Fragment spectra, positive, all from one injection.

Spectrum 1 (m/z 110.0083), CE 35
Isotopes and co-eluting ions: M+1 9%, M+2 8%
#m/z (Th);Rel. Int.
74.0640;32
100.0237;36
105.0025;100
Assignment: Likely magnesium adduct ion: MgC3H4NO2+. A better scan would help confirm this. Confidence 0.94. RT = 13.4 min

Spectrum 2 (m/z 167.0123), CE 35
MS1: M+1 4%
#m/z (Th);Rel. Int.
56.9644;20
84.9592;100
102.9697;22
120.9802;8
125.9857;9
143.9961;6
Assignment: Reads as inorganic or metal-containing ion. Confidence 0.80. RT = 13.4 min

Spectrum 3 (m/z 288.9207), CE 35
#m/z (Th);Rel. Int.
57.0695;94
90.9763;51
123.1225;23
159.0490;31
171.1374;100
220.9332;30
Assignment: Formula: undetermined. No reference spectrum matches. RT = 13.4 min

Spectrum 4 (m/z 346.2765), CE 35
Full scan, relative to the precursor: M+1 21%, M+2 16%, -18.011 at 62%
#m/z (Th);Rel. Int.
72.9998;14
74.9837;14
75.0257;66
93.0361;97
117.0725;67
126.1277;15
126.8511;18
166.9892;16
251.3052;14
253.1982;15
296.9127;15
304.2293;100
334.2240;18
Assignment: Neutral losses: C3H6 to 304.2293. Formula candidates: C19H40NO2S+ (score 0.25, explains 51%). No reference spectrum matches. RT = 13.4 min

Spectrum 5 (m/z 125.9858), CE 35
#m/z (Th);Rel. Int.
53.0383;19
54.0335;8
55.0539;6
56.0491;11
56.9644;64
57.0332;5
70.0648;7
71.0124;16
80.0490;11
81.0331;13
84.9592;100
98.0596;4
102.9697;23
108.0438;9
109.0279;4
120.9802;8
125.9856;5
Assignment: Likely calcium adduct ion: CaC3H4NO2+. Confidence 0.65. The spectrum may be mixed. RT = 13.4 min

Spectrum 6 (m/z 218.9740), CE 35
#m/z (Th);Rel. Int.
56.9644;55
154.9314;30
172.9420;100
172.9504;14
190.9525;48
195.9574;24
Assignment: Reads as inorganic or metal-containing ion. Confidence 0.80. RT = 13.4 min

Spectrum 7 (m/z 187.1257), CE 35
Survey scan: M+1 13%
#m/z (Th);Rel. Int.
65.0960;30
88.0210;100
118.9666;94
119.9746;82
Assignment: The ion is C9H19N2S+. A better scan would help confirm this. Some main peaks are unassigned, so the spectrum may be mixed. RT = 13.4 min

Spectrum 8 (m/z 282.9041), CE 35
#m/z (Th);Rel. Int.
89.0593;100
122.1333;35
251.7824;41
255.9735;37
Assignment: Reads as inorganic or metal-containing ion. A better scan would help confirm this. Confidence 0.78. The spectrum may be mixed. RT = 13.4 min

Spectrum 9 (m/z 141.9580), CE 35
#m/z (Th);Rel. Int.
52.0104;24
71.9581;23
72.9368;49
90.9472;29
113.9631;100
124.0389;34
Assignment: Reads as inorganic or metal-containing ion. Confidence 0.65. RT = 13.4 min

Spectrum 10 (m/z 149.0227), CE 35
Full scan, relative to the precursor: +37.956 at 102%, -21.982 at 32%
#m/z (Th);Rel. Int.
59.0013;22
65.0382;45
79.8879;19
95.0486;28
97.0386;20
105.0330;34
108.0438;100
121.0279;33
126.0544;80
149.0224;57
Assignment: The ion is C8H5O3+. Some main peaks are unassigned, so the spectrum may be mixed. RT = 13.4 min

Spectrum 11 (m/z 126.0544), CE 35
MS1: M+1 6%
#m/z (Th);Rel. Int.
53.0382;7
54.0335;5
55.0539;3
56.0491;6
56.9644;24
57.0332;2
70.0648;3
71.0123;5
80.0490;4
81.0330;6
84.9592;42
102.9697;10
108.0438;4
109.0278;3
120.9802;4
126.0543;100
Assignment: Ion C6H8NO2+, likely [M+H]+ of C6H7NO2; structure open. RT = 13.4 min

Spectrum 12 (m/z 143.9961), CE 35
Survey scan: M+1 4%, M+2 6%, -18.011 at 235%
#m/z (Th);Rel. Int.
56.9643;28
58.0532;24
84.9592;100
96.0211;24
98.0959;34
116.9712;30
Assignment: Reads as inorganic or metal-containing ion. A better scan would help confirm this. Confidence 0.78. RT = 13.4 min

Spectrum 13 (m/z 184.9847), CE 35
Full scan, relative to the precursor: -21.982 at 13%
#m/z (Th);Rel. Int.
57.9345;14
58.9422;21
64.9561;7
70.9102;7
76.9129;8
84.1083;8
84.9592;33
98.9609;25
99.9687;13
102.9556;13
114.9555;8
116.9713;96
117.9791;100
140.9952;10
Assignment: Reads as inorganic or metal-containing ion. Confidence 0.80. RT = 13.5 min

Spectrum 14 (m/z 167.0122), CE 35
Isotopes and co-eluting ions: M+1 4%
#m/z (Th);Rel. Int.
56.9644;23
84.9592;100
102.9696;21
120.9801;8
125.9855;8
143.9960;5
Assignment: Reads as inorganic or metal-containing ion. Confidence 0.80. RT = 13.5 min

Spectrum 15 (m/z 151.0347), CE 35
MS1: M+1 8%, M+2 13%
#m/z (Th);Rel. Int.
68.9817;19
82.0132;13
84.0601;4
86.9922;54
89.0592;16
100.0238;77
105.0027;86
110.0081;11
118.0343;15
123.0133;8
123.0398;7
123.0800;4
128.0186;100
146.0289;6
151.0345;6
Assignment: Likely magnesium adduct ion: MgC5H7N2O2+. Confidence 0.79. RT = 13.5 min

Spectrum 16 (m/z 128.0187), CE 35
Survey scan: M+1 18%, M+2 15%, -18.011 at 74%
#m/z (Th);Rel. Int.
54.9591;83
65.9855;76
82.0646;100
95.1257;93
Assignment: Reads as inorganic or metal-containing ion. A better scan would help confirm this. Confidence 0.78. RT = 13.5 min

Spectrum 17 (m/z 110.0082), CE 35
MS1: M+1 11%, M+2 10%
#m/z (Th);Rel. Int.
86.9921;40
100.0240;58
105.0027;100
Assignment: Likely magnesium adduct ion: MgC3H4NO2+. Confidence 0.96. RT = 13.5 min

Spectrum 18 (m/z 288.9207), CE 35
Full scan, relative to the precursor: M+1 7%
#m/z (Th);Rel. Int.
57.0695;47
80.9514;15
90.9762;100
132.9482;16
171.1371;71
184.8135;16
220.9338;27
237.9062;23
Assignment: Formula: undetermined. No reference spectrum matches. RT = 13.5 min

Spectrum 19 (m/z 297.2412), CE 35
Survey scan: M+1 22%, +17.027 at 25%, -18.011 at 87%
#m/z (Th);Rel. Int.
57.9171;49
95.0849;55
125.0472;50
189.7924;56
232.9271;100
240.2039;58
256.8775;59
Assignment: Tentative composition C18H33O3+. A better scan would help confirm this. Some main peaks are unassigned, so the spectrum may be mixed. RT = 13.5 min

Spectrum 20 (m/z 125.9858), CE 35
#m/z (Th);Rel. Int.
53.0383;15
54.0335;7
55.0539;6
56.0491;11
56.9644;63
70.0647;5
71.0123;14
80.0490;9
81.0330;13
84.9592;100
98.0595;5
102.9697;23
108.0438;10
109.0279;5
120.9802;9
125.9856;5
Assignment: Likely calcium adduct ion: CaC3H4NO2+. Confidence 0.65. The spectrum may be mixed. RT = 13.5 min

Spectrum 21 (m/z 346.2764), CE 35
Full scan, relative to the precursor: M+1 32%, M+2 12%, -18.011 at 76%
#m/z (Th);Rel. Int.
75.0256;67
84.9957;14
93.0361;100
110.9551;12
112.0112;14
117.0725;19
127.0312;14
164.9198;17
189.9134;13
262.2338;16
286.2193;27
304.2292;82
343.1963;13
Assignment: Neutral losses: C3H6 to 304.2292. Formula candidates: C19H40NO2S+ (score 0.27, explains 55%). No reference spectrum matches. RT = 13.5 min

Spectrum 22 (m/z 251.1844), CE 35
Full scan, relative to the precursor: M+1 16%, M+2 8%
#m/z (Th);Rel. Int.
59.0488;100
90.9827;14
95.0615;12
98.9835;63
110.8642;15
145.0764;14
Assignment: The ion is C12H27O5+. A better scan would help confirm this. Some main peaks are unassigned, so the spectrum may be mixed. RT = 13.5 min

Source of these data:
Sample origin: Homo sapiens
Acquired on: Obitrap ID-X Tribrid
Run details: method: HILIC, positive ESI, metabolomics; material: tibial bone; clinical group: deceased body donor; time: 2-10 days (fresh, pre-placement); decomposition stage: Fresh
Dataset: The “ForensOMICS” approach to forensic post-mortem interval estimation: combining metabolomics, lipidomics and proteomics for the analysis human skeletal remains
